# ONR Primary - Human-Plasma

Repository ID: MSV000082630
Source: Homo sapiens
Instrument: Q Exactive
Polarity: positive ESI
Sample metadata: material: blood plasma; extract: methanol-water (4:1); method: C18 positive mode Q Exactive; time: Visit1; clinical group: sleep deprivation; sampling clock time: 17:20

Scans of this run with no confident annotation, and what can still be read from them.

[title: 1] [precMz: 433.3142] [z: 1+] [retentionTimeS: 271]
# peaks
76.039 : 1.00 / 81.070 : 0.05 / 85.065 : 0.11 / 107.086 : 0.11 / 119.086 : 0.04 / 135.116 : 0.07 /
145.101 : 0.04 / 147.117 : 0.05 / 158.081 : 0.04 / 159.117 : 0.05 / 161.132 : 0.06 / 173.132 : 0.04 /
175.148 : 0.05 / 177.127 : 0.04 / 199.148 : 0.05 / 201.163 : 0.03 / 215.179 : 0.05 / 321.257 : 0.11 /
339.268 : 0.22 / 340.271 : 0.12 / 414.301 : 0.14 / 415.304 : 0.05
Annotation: Best ion formula, uncertain: C26H42NO4+. The selected precursor is its M+1 isotope peak.

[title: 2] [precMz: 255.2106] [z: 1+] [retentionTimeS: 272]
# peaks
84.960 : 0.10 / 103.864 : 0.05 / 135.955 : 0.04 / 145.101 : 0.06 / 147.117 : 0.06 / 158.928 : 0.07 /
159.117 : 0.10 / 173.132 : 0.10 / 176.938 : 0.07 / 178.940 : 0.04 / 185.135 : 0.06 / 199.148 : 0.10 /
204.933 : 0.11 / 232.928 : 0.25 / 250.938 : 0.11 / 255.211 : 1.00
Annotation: Best ion formula, uncertain: C19H27+. A better scan would help confirm this.

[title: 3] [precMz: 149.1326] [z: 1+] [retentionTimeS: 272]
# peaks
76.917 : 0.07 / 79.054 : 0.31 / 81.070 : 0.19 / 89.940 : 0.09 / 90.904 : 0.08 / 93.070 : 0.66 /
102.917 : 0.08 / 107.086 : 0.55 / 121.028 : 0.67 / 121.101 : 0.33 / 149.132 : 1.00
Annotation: The ion is C11H17+.
Annotated peaks: 79.054 = C6H7+ loss of C5H10; 81.070 = C6H9+ loss of C5H8; 93.070 = C7H9+ loss of C4H8; 107.086 = C8H11+ loss of C3H6; 121.101 = C9H13+ loss of C2H4; 149.132 = C11H17+ (precursor)
